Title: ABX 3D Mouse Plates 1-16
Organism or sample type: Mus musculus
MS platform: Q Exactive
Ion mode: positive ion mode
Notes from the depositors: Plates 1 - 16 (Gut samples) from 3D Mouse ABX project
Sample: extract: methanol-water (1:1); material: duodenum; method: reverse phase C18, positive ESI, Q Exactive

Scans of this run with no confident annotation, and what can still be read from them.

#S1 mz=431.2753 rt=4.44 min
{"Mz": [76.0397,95.0856,105.0698,107.0856,119.0854,157.1011,158.0812,159.1166,199.1476,209.1326,211.1482,213.1635,227.1435,227.1788,241.1947,319.2425,320.2450,337.2527,338.2553,412.2846,413.2885,431.2769], "relInt": [209,45,46,43,45,50,94,71,69,130,47,75,106,58,44,133,69,258,93,273,129,999], "annotation": ["","C7H11+","C8H9+","C8H11+","C9H11+","C12H13+","","C12H15+","C15H19+","C16H17+","C16H19+","C16H21+","C16H19O+","C17H23+","C18H25+","","","C24H33O+","","","","C24H40NaO5+ (precursor)"]}
Annotation: Tentative composition C24H40NaO5+.

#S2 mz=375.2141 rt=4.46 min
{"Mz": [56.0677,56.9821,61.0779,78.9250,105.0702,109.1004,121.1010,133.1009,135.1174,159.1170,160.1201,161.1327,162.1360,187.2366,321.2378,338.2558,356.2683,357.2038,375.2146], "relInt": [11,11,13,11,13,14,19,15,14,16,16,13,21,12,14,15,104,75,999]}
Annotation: Tentative composition C20H32NaO5+.

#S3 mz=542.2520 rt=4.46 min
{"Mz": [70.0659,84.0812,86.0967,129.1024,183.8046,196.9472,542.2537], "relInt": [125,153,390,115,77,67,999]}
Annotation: By mass alone: 86.0967 C5H12N+, 84.0812 C5H10N+. Possible markers: 86.0967 (leucine or isoleucine immonium), 84.0812 (lysine or pipecolate immonium). Formula: undetermined. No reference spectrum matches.

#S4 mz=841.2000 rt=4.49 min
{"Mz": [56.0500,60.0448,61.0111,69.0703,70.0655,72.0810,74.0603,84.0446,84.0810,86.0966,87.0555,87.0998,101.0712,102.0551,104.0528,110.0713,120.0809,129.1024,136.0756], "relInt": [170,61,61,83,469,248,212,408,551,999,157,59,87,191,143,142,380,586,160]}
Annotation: By mass alone: 136.0756 C8H10NO+, 120.0809 C8H10N+, 110.0713 C5H8N3+, 102.0551 C4H8NO2+, 101.0712 C4H9N2O+, 87.0555 C3H7N2O+, 86.0966 C5H12N+, 84.0810 C5H10N+, 84.0446 C4H6NO+, 74.0603 C3H8NO+, 72.0810 C4H10N+, 70.0655 C4H8N+, 69.0703 C5H9+, 60.0448 C2H6NO+, 56.0500 C3H6N+. Possible markers: 136.0756 (tyrosine immonium), 120.0809 (phenylalanine immonium), 86.0966 (leucine or isoleucine immonium). Formula: undetermined. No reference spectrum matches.

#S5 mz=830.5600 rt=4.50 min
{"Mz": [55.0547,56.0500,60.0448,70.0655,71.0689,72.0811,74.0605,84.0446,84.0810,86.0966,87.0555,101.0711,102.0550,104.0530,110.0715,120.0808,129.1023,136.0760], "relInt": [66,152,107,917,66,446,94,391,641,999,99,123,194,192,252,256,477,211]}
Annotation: By mass alone: 136.0760 C8H10NO+, 120.0808 C8H10N+, 110.0715 C5H8N3+, 102.0550 C4H8NO2+, 101.0711 C4H9N2O+, 87.0555 C3H7N2O+, 86.0966 C5H12N+, 84.0810 C5H10N+, 84.0446 C4H6NO+, 74.0605 C3H8NO+, 72.0811 C4H10N+, 70.0655 C4H8N+, 60.0448 C2H6NO+, 56.0500 C3H6N+, 55.0547 C4H7+. Possible markers: 136.0760 (tyrosine immonium), 120.0808 (phenylalanine immonium), 110.0715 (histidine immonium). Formula: undetermined. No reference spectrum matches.

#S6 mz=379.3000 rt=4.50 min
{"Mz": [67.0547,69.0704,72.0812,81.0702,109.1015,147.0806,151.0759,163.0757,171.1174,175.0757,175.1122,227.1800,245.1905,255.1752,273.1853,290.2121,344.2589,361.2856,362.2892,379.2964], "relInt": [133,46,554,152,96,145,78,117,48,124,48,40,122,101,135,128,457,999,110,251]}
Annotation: By mass alone: 151.0759 C9H11O2+, 109.1015 C8H13+, 81.0702 C6H9+, 72.0812 C4H10N+, 67.0547 C5H7+. Formula: undetermined. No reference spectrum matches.

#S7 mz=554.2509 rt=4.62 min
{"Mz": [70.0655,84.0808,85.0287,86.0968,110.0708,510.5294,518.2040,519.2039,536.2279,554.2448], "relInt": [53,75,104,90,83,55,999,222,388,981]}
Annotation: By mass alone: 110.0708 C5H8N3+, 86.0968 C5H12N+, 85.0287 C4H5O2+, 84.0808 C5H10N+, 70.0655 C4H8N+. Formula: undetermined. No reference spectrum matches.

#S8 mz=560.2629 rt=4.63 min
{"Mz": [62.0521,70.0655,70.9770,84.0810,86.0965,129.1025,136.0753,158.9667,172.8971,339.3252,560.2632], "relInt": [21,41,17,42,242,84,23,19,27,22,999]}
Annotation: By mass alone: 86.0965 C5H12N+, 84.0810 C5H10N+, 70.0655 C4H8N+. Possible markers: 86.0965 (leucine or isoleucine immonium), 84.0810 (lysine or pipecolate immonium), 70.0655 (proline immonium). Formula: undetermined. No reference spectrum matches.

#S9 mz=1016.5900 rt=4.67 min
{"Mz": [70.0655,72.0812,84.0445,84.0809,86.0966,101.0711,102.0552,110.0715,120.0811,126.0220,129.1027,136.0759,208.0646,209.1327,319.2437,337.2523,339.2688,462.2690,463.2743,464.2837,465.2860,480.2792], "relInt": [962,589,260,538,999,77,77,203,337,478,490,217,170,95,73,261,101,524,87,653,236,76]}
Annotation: By mass alone: 136.0759 C8H10NO+, 120.0811 C8H10N+, 110.0715 C5H8N3+, 102.0552 C4H8NO2+, 101.0711 C4H9N2O+, 86.0966 C5H12N+, 84.0809 C5H10N+, 84.0445 C4H6NO+, 72.0812 C4H10N+, 70.0655 C4H8N+. Possible markers: 136.0759 (tyrosine immonium), 120.0811 (phenylalanine immonium), 110.0715 (histidine immonium). Formula: undetermined. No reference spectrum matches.

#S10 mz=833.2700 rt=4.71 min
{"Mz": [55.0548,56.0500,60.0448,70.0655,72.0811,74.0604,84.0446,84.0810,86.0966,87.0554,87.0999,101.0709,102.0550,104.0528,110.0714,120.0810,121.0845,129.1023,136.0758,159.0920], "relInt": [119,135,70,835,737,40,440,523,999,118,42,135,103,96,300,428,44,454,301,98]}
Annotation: By mass alone: 159.0920 C10H11N2+, 136.0758 C8H10NO+, 120.0810 C8H10N+, 110.0714 C5H8N3+, 102.0550 C4H8NO2+, 101.0709 C4H9N2O+, 87.0554 C3H7N2O+, 86.0966 C5H12N+, 84.0810 C5H10N+, 84.0446 C4H6NO+, 72.0811 C4H10N+, 70.0655 C4H8N+, 60.0448 C2H6NO+, 56.0500 C3H6N+, 55.0548 C4H7+. Possible markers: 136.0758 (tyrosine immonium), 120.0810 (phenylalanine immonium), 110.0714 (histidine immonium). Formula: undetermined. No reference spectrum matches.

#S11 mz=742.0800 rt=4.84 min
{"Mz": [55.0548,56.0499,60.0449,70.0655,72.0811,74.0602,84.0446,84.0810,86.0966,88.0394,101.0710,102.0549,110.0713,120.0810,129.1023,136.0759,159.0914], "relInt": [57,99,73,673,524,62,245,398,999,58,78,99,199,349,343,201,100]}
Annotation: By mass alone: 159.0914 C10H11N2+, 136.0759 C8H10NO+, 120.0810 C8H10N+, 110.0713 C5H8N3+, 102.0549 C4H8NO2+, 101.0710 C4H9N2O+, 88.0394 C3H6NO2+, 86.0966 C5H12N+, 84.0810 C5H10N+, 84.0446 C4H6NO+, 74.0602 C3H8NO+, 72.0811 C4H10N+, 70.0655 C4H8N+, 60.0449 C2H6NO+, 56.0499 C3H6N+, 55.0548 C4H7+. Possible markers: 136.0759 (tyrosine immonium), 120.0810 (phenylalanine immonium), 110.0713 (histidine immonium). Formula: undetermined. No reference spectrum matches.

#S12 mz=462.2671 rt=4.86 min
{"Mz": [105.0699,107.0856,119.0857,126.0221,133.1012,145.1014,147.1168,157.1015,159.1171,185.1327,199.1483,208.0639,209.1327,211.1483,213.1641,225.1642,227.1435,227.1787,241.1954,319.2421,337.2528,462.2676], "relInt": [107,131,111,999,91,137,101,108,196,164,214,267,390,108,217,97,361,195,110,483,771,571], "annotation": ["C8H9+","C8H11+","C9H11+","C2H8NO3S+","C10H13+","C11H13+","C11H15+","C12H13+","C12H15+","C14H17+","C15H19+","C7H14NO4S+","C16H17+","C16H19+","C16H21+","C17H21+","C16H19O+","C17H23+","C18H25+","C24H31+","C24H33O+","C26H40NO4S+ (precursor)"]}
Annotation: Tentative composition C26H40NO4S+.

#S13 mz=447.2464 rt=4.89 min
{"Mz": [94.0552,205.0177,242.9829,393.2105,411.2204,429.2319,430.2339,447.2449], "relInt": [26,27,32,64,346,214,50,999], "annotation": ["","","","","C28H29NO2+•","","","C28H32FN2O2+ (precursor)"]}
Annotation: Tentative composition C28H32FN2O2+. A better scan would help confirm this.

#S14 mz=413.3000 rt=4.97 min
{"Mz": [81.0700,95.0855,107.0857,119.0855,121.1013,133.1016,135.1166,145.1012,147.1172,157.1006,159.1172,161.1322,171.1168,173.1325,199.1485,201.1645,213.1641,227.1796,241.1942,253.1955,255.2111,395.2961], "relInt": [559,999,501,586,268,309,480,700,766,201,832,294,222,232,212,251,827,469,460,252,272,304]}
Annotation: By mass alone: 173.1325 C13H17+, 171.1168 C13H15+, 161.1322 C12H17+, 159.1172 C12H15+, 147.1172 C11H15+, 145.1012 C11H13+, 135.1166 C10H15+, 133.1016 C10H13+, 121.1013 C9H13+, 119.0855 C9H11+, 107.0857 C8H11+, 95.0855 C7H11+, 81.0700 C6H9+. Ranked ion formulas (unconfirmed): C22H41N2O5+, score 0.18. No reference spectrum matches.

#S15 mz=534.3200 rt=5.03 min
{"Mz": [86.0967,104.1071,146.9820,184.0735,475.2439,534.3182], "relInt": [261,999,128,56,459,48], "annotation": ["C5H12N+","C5H14NO+","C2H5NaO4P+","","C21H41NaO8P+","C24H50NNaO8P+ (precursor)"]}
Annotation: A weak lead: LPC 16:0;O, C24H50NO8P, [M+Na]+.
